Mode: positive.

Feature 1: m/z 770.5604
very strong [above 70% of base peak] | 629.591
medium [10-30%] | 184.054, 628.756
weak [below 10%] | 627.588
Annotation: Tentative composition C43H79NO8P+. What was isolated is the M+2 isotope of that ion. tR 21.2 min.

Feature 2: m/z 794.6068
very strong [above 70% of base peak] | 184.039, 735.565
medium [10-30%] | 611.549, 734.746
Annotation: Tentative composition C46H85NO7P+. A better scan would help confirm this. tR 20.2 min.

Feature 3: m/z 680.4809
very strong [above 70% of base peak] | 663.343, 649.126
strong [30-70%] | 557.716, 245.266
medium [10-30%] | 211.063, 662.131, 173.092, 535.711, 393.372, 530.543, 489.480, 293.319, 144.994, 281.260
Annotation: Tentative composition C42H67NO4P+. Another ion of the same compound would help confirm this. Much of the strong signal is not assigned to this ion. tR 21.3 min.

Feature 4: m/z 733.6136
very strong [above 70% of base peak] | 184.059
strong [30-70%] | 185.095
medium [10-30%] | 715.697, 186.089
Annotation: Tentative composition C41H84N2O6P+. What was isolated is the M+2 isotope of that ion. tR 20.5 min.

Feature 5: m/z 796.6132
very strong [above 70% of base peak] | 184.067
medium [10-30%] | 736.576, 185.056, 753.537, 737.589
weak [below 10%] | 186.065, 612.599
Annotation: Tentative composition C46H85NO7P+. What was isolated is the M+2 isotope of that ion. tR 20.2 min.

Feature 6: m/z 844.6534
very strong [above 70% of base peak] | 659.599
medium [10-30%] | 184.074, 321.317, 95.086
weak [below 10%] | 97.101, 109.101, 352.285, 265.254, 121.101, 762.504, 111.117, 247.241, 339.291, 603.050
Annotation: Low-mass fragments fit 121.101 C9H13+, 111.117 C8H15+, 109.101 C8H13+, 97.101 C7H13+, 95.086 C7H11+. tR 21.1 min.

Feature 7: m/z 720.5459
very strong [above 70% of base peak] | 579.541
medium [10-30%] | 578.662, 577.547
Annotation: Tentative composition C39H77NO8P+. What was isolated is the M+2 isotope of that ion. tR 21.0 min.

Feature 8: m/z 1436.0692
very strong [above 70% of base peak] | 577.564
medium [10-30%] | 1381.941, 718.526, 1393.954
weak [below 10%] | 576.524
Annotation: Tentative composition C78H153N2O16P2+. Another ion of the same compound would help confirm this. Much of the strong signal is not assigned to this ion. tR 21.0 min.

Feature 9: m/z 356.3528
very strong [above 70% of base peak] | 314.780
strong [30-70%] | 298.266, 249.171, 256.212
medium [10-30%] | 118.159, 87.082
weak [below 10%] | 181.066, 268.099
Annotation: Tentative composition C22H46NO2+. Much of the strong signal is not assigned to this ion. tR 20.2 min.

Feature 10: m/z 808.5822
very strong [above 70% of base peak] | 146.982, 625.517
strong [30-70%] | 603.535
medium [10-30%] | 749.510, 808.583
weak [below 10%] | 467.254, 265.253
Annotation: Ion C44H84NNaO8P+, likely [M+Na]+ of C44H84NO8P; structure open. Class: Glycerophospholipids. tR 20.7 min.
Peaks:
- 146.982 = C2H5NaO4P+
- 265.253 = C18H33O+
- 467.254 = C23H41NaO6P+
- 603.535 = C39H71O4+
- 749.510 = C41H75NaO8P+ (loss of C3H9N)
- 808.583 = C44H84NNaO8P+ precursor

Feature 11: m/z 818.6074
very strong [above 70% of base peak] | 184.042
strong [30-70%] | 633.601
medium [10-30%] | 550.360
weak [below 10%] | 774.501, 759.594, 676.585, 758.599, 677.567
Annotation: Tentative composition C48H85NO7P+. A better scan would help confirm this. Much of the strong signal is not assigned to this ion. tR 21.2 min.

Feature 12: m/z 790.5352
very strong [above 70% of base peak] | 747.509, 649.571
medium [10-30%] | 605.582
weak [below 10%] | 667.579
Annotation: Tentative composition C43H78NNaO8P+. A better scan would help confirm this. Much of the strong signal is not assigned to this ion. tR 21.3 min.

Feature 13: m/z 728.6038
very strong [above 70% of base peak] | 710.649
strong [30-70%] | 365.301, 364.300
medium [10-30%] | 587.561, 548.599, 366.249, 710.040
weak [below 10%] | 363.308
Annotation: Tentative composition C42H82NO8+. A better scan would help confirm this. Much of the strong signal is not assigned to this ion. tR 21.2 min.

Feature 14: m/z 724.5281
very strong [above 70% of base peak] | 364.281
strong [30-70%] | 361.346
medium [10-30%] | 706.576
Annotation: Tentative composition C41H75NO7P+. A better scan would help confirm this. tR 20.4 min.

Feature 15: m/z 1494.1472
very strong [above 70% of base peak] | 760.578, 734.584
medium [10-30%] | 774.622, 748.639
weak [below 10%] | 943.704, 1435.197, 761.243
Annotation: Tentative composition C80H164N2NaO16P2+. Another ion of the same compound would help confirm this. Much of the strong signal is not assigned to this ion. tR 20.4 min.

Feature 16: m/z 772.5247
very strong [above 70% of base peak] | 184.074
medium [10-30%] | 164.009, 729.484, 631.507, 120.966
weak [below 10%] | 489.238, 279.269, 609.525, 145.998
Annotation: Tentative composition C43H76NNaO7P+. Class: Glycerophospholipids. tR 20.4 min.
Peaks:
- 145.998 = C2H6NNaO3P+
- 164.009 = C2H8NNaO4P+
- 279.269 = C19H35O+
- 489.238 = C25H39NaO6P+
- 609.525 = C41H69O3+ (loss of C2H7NNaO4P)
- 729.484 = C41H71NaO7P+ (loss of C2H5N)

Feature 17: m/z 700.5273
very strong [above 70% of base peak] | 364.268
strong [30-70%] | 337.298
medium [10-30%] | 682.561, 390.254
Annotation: Composition C39H75NO7P+; not identified further. A better scan would help confirm this. tR 20.7 min.

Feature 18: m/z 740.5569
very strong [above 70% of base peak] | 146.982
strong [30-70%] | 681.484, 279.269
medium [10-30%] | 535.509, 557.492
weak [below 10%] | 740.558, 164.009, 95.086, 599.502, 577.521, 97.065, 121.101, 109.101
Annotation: Ion C40H80NNaO7P+, likely [M+Na]+ of C40H80NO7P; structure open. Class: Glycerophospholipids. tR 21.4 min.
Peaks:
- 95.086 = C7H11+
- 97.065 = C6H9O+
- 109.101 = C8H13+
- 121.101 = C9H13+
- 146.982 = C2H5NaO4P+
- 164.009 = C2H8NNaO4P+
- 279.269 = C19H35O+
- 535.509 = C35H67O3+
- 557.492 = C35H66NaO3+ (loss of C5H14NO4P)
- 577.521 = C37H69O4+ (loss of C3H11NNaO3P)
- 681.484 = C37H71NaO7P+ (loss of C3H9N)
- 740.558 = C40H80NNaO7P+ precursor

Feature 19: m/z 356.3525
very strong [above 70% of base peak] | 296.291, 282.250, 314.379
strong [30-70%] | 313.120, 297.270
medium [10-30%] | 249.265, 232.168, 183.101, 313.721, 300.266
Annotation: Tentative composition C22H46NO2+. Much of the strong signal is not assigned to this ion. tR 21.4 min.

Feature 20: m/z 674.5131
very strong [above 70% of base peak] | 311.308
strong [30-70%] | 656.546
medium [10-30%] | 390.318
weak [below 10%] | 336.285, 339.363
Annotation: Tentative composition C37H73NO7P+. A better scan would help confirm this. Much of the strong signal is not assigned to this ion. tR 20.1 min.

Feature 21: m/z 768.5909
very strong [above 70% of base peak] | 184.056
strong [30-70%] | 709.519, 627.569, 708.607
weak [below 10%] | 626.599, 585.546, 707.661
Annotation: Tentative composition C44H83NO7P+. tR 20.1 min.

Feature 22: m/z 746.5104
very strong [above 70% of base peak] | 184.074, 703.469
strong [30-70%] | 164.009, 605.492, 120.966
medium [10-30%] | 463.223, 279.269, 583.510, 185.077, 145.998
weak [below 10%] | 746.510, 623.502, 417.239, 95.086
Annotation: Tentative composition C41H74NNaO7P+. Class: Glycerophospholipids. A better scan would help confirm this. tR 20.3 min.
Peaks:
- 95.086 = C7H11+
- 145.998 = C2H6NNaO3P+
- 164.009 = C2H8NNaO4P+
- 279.269 = C19H35O+
- 417.239 = C19H39NaO6P+
- 463.223 = C23H37NaO6P+
- 583.510 = C39H67O3+ (loss of C2H7NNaO4P)
- 703.469 = C39H69NaO7P+ (loss of C2H5N)
- 746.510 = C41H74NNaO7P+ precursor

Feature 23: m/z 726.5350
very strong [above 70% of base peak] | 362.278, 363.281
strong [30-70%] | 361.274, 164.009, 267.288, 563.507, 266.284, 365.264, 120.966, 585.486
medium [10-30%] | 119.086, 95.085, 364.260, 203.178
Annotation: Tentative composition C41H75NO7P+. What was isolated is the M+2 isotope of that ion. tR 20.3 min.

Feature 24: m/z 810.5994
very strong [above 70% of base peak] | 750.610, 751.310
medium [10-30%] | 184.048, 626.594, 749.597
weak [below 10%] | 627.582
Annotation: Tentative composition C46H85NO8P+. A better scan would help confirm this. tR 20.8 min.

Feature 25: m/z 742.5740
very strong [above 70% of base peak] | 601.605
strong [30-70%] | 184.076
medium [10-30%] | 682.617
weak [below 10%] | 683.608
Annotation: Tentative composition C42H81NO7P+. A better scan would help confirm this. tR 20.1 min.

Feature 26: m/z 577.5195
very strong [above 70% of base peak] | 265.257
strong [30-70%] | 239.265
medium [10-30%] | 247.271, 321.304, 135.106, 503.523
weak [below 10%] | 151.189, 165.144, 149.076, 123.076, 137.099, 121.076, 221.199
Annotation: Tentative composition C37H69O4+. A better scan would help confirm this. Much of the strong signal is not assigned to this ion. tR 21.0 min.

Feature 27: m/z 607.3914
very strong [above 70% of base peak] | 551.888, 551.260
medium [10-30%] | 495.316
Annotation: Tentative composition C38H56O4P+. A better scan would help confirm this. Much of the strong signal is not assigned to this ion. tR 21.4 min.

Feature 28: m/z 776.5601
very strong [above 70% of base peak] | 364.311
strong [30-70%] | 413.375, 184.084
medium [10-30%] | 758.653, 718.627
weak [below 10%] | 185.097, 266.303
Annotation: Tentative composition C45H79NO7P+. A better scan would help confirm this. tR 21.0 min.

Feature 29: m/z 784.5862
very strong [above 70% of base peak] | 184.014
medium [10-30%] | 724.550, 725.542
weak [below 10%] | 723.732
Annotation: Tentative composition C44H83NO8P+. A better scan would help confirm this. tR 20.3 min.

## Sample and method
Sample origin: Homo sapiens
MS platform: LTQ Orbitrap Velos
Material: cells
Treatment: viral protein ORF3a plasmid
Strain: HEK293T
Time: 48 h
Study: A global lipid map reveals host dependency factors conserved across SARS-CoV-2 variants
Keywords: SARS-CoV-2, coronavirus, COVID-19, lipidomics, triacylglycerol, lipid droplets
